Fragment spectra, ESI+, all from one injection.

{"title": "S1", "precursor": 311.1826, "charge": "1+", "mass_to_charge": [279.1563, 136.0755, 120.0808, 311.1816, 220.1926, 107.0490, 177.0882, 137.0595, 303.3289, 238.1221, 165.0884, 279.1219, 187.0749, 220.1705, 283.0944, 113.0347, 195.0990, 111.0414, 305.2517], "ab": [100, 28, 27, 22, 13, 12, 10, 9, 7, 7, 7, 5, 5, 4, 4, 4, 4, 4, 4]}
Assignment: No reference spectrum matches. No formula scored well. Neutral losses: CH4O to 279.1563. By mass alone: 136.0755 C8H10NO+, 120.0808 C8H10N+, 107.0490 C7H7O+. Retention 2.3 min.

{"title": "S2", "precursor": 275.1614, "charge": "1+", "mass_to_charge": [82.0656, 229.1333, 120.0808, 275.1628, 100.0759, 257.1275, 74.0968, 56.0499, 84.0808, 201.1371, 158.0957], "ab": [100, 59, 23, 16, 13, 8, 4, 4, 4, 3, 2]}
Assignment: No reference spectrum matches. No formula scored well. By mass alone: 100.0759 C5H10NO+, 82.0656 C5H8N+. Retention 2.3 min.

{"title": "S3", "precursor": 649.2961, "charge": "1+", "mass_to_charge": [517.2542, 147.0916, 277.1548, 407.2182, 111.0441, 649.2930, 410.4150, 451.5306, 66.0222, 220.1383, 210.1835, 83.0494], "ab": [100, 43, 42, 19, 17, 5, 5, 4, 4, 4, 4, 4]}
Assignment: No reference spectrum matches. Ranked ion formulas (unconfirmed): C32H45N2O12+ (76% of fragment height). Neutral losses: C5H8O4 to 517.2542. By mass alone: 147.0916 C9H11N2+, 111.0441 C6H7O2+. Retention 2.4 min.

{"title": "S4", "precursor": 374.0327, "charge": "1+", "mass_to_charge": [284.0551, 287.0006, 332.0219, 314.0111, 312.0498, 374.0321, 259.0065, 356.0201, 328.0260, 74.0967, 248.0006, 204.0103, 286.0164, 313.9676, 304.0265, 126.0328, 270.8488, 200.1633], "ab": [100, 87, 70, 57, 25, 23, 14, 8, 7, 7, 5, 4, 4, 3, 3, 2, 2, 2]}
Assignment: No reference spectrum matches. Ranked ion formulas (unconfirmed): C17H12NO7S+ (58% of fragment height). The first would be C17H11NO7S as [M+H]+. If C17H12NO7S+: fragment formulas: 332.0219 C15H10NO6S+, 314.0111 C15H8NO5S+, 312.0498 C16H10NO6+, 284.0551 C15H10NO5+, 259.0065 C13H7O4S+, 248.0006 C11H6NO4S+. Neutral losses: C2H2O to 332.0219, C2H4O2 to 314.0111. Retention 2.4 min.

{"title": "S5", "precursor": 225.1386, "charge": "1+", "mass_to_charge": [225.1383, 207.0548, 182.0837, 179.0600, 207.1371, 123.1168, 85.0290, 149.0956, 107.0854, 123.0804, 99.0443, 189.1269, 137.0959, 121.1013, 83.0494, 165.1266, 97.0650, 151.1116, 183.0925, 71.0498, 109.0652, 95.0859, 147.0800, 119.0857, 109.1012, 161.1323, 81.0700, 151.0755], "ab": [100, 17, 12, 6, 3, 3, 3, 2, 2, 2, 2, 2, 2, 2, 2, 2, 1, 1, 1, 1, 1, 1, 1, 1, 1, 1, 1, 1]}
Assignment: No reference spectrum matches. No formula scored well. By mass alone: 161.1323 C12H17+, 123.1168 C9H15+, 121.1013 C9H13+, 119.0857 C9H11+, 109.1012 C8H13+, 107.0854 C8H11+, 81.0700 C6H9+. Retention 2.4 min.

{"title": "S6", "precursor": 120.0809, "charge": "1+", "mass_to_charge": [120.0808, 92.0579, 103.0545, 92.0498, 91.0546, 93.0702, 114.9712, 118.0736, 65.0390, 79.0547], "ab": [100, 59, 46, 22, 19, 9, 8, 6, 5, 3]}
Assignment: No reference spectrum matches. No formula scored well. Neutral losses: NH3 to 103.0545, HCN to 93.0702, C2H4 to 92.0498. By mass alone: 103.0545 C8H7+, 93.0702 C7H9+, 92.0498 C6H6N+, 91.0546 C7H7+, 79.0547 C6H7+, 65.0390 C5H5+. Retention 2.5 min.

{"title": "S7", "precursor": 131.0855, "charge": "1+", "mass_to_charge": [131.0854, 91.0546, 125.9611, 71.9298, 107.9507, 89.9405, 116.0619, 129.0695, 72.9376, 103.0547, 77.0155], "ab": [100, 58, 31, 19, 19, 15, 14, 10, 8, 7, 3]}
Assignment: Composition C10H11+; not identified further. Retention 2.5 min.

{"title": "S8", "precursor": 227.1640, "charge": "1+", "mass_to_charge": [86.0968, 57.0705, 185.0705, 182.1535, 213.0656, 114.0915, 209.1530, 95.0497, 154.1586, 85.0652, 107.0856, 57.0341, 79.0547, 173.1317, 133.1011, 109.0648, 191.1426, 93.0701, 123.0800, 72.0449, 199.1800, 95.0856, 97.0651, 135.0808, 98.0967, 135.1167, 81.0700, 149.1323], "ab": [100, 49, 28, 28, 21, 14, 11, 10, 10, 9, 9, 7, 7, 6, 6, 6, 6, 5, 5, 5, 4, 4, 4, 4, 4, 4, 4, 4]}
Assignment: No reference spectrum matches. No formula scored well. Neutral losses: H2O to 209.1530. By mass alone: 109.0648 C7H9O+, 107.0856 C8H11+, 95.0497 C6H7O+, 93.0701 C7H9+, 85.0652 C5H9O+, 79.0547 C6H7+. Retention 2.5 min.

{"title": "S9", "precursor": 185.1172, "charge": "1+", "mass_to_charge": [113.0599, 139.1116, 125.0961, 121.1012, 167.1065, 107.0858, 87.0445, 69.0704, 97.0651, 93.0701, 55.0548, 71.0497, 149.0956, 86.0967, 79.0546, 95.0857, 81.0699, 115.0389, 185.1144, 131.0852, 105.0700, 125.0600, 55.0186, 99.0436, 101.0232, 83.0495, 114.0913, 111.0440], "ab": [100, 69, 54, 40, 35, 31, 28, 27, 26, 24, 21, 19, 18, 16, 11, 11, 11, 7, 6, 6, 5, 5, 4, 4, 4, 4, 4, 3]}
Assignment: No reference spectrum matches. No formula scored well. Neutral losses: H2O to 167.1065, CH2O2 to 139.1116, C2H4O2 to 125.0961, CH2O2 + H2O to 121.1012. By mass alone: 139.1116 C9H15O+, 125.0961 C8H13O+, 121.1012 C9H13+, 115.0389 C5H7O3+, 113.0599 C6H9O2+, 107.0858 C8H11+, 97.0651 C6H9O+, 95.0857 C7H11+, 93.0701 C7H9+, 87.0445 C4H7O2+, 81.0699 C6H9+, 79.0546 C6H7+, 71.0497 C4H7O+. Retention 2.5 min.

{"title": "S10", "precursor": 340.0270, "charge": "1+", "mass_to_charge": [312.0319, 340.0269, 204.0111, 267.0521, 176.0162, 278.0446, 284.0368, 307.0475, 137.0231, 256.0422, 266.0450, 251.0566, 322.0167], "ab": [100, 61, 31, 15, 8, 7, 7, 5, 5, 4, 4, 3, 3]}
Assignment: Likely formula C17H9NO5S ([M+H]+, ion C17H10NO5S+). Estimated probability 0.89. Retention 2.5 min.
Peak assignments: 137.0231 C7H5O3+ | 176.0162 C9H6NOS+ | 204.0111 C10H6NO2S+ | 256.0422 C14H10NO2S+ loss of C3O3 | 267.0521 C15H9NO4+• | 312.0319 C16H10NO4S+ loss of CO | 340.0269 precursor

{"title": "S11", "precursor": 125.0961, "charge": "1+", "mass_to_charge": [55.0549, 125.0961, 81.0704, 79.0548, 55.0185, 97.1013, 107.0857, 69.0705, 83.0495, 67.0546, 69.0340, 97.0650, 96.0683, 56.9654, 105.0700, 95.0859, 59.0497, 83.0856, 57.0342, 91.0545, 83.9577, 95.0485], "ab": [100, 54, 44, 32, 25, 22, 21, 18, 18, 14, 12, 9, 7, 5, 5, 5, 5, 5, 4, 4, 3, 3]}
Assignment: Likely formula C8H12O ([M+H]+, ion C8H13O+). Estimated probability 0.78. Retention 2.5 min.
Peak assignments: 55.0185 C3H3O+ loss of C5H10 | 55.0549 C4H7+ loss of C4H6O | 59.0497 C3H7O+ loss of C5H6 | 67.0546 C5H7+ loss of C3H6O | 69.0340 C4H5O+ loss of C4H8 | 69.0705 C5H9+ loss of C3H4O | 79.0548 C6H7+ loss of C2H6O | 81.0704 C6H9+ loss of C2H4O | 83.0495 C5H7O+ loss of C3H6 | 83.0856 C6H11+ loss of C2H2O | 95.0859 C7H11+ loss of CH2O | 97.0650 C6H9O+ loss of C2H4 | 97.1013 C7H13+ loss of CO | 107.0857 C8H11+ loss of H2O | 125.0961 precursor

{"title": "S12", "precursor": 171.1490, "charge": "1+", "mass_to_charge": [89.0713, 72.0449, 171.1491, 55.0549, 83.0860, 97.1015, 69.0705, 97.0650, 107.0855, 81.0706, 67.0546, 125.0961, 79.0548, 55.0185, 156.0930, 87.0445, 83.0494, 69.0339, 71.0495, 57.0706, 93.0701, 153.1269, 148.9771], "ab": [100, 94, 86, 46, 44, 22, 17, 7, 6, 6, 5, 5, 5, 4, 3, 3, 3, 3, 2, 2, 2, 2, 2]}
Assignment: Likely formula C9H18N2O ([M+H]+, ion C9H19N2O+). Estimated probability 0.89. Retention 2.5 min.
Candidates for C9H18N2O [M+H]+, with the chance of each: 3-Cyclohexyl-1,1-dimethylurea, CN(C)C(=O)NC1CCCCC1: 0.24 | not listed: 0.76
Peak assignments: 55.0549 C4H7+ | 67.0546 C5H7+ | 69.0705 C5H9+ | 72.0449 C3H6NO+ loss of C6H13N | 79.0548 C6H7+ loss of C3H12N2O | 81.0706 C6H9+ loss of C3H10N2O | 83.0860 C6H11+ loss of C3H8N2O | 89.0713 C3H9N2O+ loss of C6H10 | 97.0650 C6H9O+ loss of C3H10N2 | 97.1015 C7H13+ loss of C2H6N2O | 107.0855 C8H11+ loss of CH8N2O | 125.0961 C8H13O+ loss of CH6N2 | 171.1491 precursor

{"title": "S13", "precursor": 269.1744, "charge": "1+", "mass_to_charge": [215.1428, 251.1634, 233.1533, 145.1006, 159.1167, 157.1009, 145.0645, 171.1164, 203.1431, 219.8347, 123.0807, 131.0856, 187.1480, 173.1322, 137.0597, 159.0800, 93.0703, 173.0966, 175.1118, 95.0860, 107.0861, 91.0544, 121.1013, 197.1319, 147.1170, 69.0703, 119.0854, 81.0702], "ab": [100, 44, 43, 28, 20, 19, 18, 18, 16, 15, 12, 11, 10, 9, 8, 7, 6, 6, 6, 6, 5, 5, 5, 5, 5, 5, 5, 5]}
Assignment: Likely formula C15H24O4 ([M+H]+, ion C15H25O4+). Estimated probability 0.78. Retention 2.5 min.
Peak assignments: 69.0703 C5H9+ | 81.0702 C6H9+ | 91.0544 C7H7+ | 93.0703 C7H9+ | 95.0860 C7H11+ | 107.0861 C8H11+ | 119.0854 C9H11+ | 121.1013 C9H13+ | 123.0807 C8H11O+ | 131.0856 C10H11+ | 137.0597 C8H9O2+ | 145.0645 C10H9O+ | 145.1006 C11H13+ | 147.1170 C11H15+ | 157.1009 C12H13+ | 159.1167 C12H15+ | 171.1164 C13H15+ loss of C2H10O4 | 173.0966 C12H13O+ loss of C3H12O3 | 173.1322 C13H17+ loss of C2H8O4 | 175.1118 C12H15O+ loss of C3H10O3 | 187.1480 C14H19+ loss of CH6O4 | 197.1319 C15H17+ loss of H8O4 | 203.1431 C14H19O+ loss of CH6O3 | 215.1428 C15H19O+ loss of 3 H2O | 233.1533 C15H21O2+ loss of 2 H2O

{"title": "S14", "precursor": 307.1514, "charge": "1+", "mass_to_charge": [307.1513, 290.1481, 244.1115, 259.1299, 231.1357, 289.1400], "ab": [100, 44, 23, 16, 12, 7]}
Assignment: Ion formula probably C15H24NaO5+. Retention 2.6 min.

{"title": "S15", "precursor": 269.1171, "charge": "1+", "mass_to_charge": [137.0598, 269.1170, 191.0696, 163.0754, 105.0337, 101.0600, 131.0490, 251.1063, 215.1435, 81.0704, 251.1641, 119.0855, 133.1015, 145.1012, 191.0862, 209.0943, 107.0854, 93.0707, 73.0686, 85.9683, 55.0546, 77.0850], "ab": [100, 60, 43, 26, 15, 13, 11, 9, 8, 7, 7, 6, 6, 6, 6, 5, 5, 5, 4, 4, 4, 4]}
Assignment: Likely formula C17H16O3 ([M+H]+, ion C17H17O3+). Estimated probability 0.81. Retention 2.6 min.
Peak assignments: 55.0546 C4H7+ | 81.0704 C6H9+ | 93.0707 C7H9+ | 101.0600 C5H9O2+ | 105.0337 C7H5O+ | 107.0854 C8H11+ | 119.0855 C9H11+ | 131.0490 C9H7O+ | 133.1015 C10H13+ | 137.0598 C8H9O2+ | 145.1012 C11H13+ | 163.0754 C10H11O2+ | 191.0696 C11H11O3+ loss of C6H6 | 191.0862 C15H11+ loss of C2H6O3 | 251.1063 C17H15O2+ loss of H2O | 269.1170 precursor

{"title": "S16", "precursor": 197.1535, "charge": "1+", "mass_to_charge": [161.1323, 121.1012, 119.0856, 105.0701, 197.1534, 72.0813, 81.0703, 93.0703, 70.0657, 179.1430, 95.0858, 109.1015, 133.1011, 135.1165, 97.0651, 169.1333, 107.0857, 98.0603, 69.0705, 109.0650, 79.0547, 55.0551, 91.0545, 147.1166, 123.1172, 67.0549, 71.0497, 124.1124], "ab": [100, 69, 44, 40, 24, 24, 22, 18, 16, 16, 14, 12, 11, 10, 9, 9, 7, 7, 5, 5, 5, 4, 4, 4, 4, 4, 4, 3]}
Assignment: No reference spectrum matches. No formula scored well. Neutral losses: H2O to 179.1430, 2 H2O to 161.1323. By mass alone: 169.1333 C9H17N2O+, 135.1165 C10H15+, 121.1012 C9H13+, 109.1015 C8H13+, 107.0857 C8H11+, 97.0651 C6H9O+, 95.0858 C7H11+, 93.0703 C7H9+, 81.0703 C6H9+. Retention 2.6 min.

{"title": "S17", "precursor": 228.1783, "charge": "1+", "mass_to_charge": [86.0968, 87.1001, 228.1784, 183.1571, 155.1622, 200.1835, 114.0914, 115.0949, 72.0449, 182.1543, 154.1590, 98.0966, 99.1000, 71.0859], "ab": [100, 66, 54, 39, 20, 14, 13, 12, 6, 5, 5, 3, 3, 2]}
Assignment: Composition C12H23N2O2+; not identified further. What was isolated is the M+1 isotope of that ion. Retention 2.7 min.

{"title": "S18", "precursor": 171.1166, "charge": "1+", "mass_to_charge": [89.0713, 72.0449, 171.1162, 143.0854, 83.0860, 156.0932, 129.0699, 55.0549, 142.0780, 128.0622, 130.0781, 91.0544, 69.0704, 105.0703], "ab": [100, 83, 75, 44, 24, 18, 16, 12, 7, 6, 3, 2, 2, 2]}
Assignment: Composition C13H15+; not identified further. Retention 2.7 min.

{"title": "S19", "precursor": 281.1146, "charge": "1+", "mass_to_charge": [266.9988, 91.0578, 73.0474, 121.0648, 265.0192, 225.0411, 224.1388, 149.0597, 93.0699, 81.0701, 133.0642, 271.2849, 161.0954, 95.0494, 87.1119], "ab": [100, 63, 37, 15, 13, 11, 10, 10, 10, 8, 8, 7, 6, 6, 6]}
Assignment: Composition C13H22KO4+; not identified further. Another ion of the same compound would help confirm this. Much of the strong signal is not assigned to this ion. Retention 2.8 min.

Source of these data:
Species: Streptomyces sp.
Mass spectrometer: Q Exactive HF
Study: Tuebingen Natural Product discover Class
